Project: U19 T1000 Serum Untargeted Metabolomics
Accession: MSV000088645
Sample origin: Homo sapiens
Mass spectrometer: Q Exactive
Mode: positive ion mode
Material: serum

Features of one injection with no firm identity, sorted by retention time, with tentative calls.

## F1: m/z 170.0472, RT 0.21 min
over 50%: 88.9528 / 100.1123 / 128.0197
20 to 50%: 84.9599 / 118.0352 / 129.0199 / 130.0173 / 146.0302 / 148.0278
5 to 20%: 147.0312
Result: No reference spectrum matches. No confident formula.

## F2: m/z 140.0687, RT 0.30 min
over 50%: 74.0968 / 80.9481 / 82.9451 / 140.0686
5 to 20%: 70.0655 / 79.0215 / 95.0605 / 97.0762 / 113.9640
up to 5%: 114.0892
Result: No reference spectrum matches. No confident formula. Fragments with one fitting formula: 95.0605 C5H7N2+, 70.0655 C4H8N+.

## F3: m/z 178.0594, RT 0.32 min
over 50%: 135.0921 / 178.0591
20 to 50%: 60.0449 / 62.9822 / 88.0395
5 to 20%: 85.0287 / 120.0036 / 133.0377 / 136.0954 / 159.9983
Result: Ion formula probably C6H9N3NaO2+.

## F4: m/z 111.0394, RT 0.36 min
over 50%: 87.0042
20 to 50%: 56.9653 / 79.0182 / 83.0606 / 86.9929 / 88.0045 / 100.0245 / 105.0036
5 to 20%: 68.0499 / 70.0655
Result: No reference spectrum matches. No confident formula.

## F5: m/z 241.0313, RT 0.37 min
over 50%: 120.0117 [C3H6NO2S+] / 151.9838 [C3H6NO2S2+ (C3H7NO2 lost)] / 184.9802
20 to 50%: 74.0240 [C2H4NO2+] / 122.0274 [C3H8NO2S+] / 241.0316 [C6H13N2O4S2+ (precursor)]
5 to 20%: 80.9481 / 86.0966 [C5H12N+] / 200.0774 / 218.0877
Result: Cystine, NC(CSSCC(N)C(=O)O)C(=O)O; C6H12N2O4S2, [M+H]+. No standard was run. Likely class: Carboxylic acids and derivatives.
Ranked candidates for C6H12N2O4S2 [M+H]+: Cystine, NC(CSSCC(N)C(=O)O)C(=O)O, p=93% | none of these, p=7%

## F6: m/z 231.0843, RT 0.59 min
over 50%: 231.0843 [C8H16NaO6+ (precursor)]
20 to 50%: 85.0287 [C4H5O2+]
5 to 20%: 84.9599 / 164.9210 / 208.9551
up to 5%: 73.0053 / 102.9703 / 142.0182 / 161.1787 / 203.0347
Result: Ion formula probably C8H16NaO6+.
Ranked candidates for C8H16O6 [M+Na]+: Eleutheroside C, CCOC1OC(CO)C(O)C(O)C1O, p=18% | 2-(2-hydroxyethoxy)-6-methyloxane-3,4,5-triol, CC1OC(OCCO)C(O)C(O)C1O, p=6% | none of these, p=76%

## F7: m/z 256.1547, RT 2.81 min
over 50%: 203.1073 [C13H15O2+ (2 H2O + NH3 lost)]
20 to 50%: 157.1015 [C12H13+ (CH9NO4 lost)] / 175.1122 [C12H15O+ (CH7NO3 lost)] / 256.1540 [C13H22NO4+ (precursor)]
5 to 20%: 84.9599 / 140.0684 / 204.1106 / 204.9335 / 214.9176 / 232.9285
Result: C13H22NO4+; most likely C13H18O4 as [M+NH4]+. No structure assigned. This scan alone may not settle the call.

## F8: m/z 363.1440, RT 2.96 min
over 50%: 159.1171 [C12H15+]
20 to 50%: 90.9768
5 to 20%: 141.0186 [C6H5O4+] / 158.9643 / 160.1204 / 226.9523
up to 5%: 62.9270 / 80.9481 / 85.0286 / 277.7337
Result: Ion formula probably C19H23O7+.

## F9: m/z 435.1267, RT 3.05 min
over 50%: 259.0944 [C13H16NaO4+] / 435.1266 [C19H24NaO10+ (precursor)]
5 to 20%: 90.9768 / 91.8921 / 119.0108 [C5H4NaO2+] / 220.9338 / 260.0984 / 273.2572 / 301.1046 [C15H18NaO5+] / 355.1139
Result: Ion formula probably C19H24NaO10+.

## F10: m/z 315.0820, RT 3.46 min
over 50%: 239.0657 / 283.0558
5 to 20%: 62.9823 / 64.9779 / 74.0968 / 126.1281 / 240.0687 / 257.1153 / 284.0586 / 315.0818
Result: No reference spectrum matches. No confident formula. Mass differences fit CH4O to 283.0558. Fragments with one fitting formula: 74.0968 C4H12N+.

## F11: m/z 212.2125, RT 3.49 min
over 50%: 141.1391 [C8H17N2+ (C4H9N lost)] / 212.2124 [C12H26N3+ (precursor)]
20 to 50%: 72.0811 [C4H10N+] / 88.0758 / 96.0809 [C6H10N+] / 98.0967 [C6H12N+] / 100.1123 [C6H14N+] / 126.1280 [C8H16N+ (C4H10N2 lost)] / 167.1546 [C10H19N2+ (C2H7N lost)]
5 to 20%: 83.0858 [C6H11+]
Result: C12H26N3+; most likely C12H25N3 as [M+H]+. No structure assigned.

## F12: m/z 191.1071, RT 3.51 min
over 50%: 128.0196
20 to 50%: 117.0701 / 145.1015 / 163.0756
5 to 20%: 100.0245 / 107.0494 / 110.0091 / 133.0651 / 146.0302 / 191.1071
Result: Ion formula C12H15O2+; adduct and structure open. Some main peaks are unassigned, so the spectrum may be mixed.

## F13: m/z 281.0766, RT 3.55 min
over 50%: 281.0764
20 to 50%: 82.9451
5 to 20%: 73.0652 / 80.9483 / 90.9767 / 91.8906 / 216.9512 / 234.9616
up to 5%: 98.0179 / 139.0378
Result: Reads as inorganic or metal-containing ion.

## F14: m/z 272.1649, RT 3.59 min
over 50%: 90.9768 / 167.0859 [C13H11+]
5 to 20%: 84.9600 / 86.0966 [C5H12N+] / 88.0759 [C4H10NO+] / 126.1280 [C8H16N+] / 168.0892 / 192.1391 [C12H18NO+ (C5H4O lost)] / 192.9111 / 248.9010
Result: C17H22NO2+; most likely C17H21NO2 as [M+H]+. No structure assigned.
Ranked candidates: Diphenhydramine-N-oxide, C[N+](C)([O-])CCOC(c1ccccc1)c1ccccc1 as [M+H]+, p=37% | (4-phenylphenyl)methyl butanoate, CCCC(=O)OCc1ccc(-c2ccccc2)cc1 as [M+NH4]+, p=24% | (4-phenylphenyl)methyl 2-methylpropanoate, CC(C)C(=O)OCc1ccc(-c2ccccc2)cc1 as [M+NH4]+, p=4% | none of these, p=35%

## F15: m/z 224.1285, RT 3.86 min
over 50%: 224.1284 [C12H18NO3+ (precursor)]
20 to 50%: 93.0700 [C7H9+] / 121.0651 [C8H9O+] / 149.0600 [C9H9O2+ (C3H9NO lost)] / 165.0549 [C9H9O3+ (C3H9N lost)]
5 to 20%: 58.0656 [C3H8N+] / 79.0545 [C6H7+] / 113.9640 / 141.9590 / 159.9695
Result: Ion formula probably C12H18NO3+.
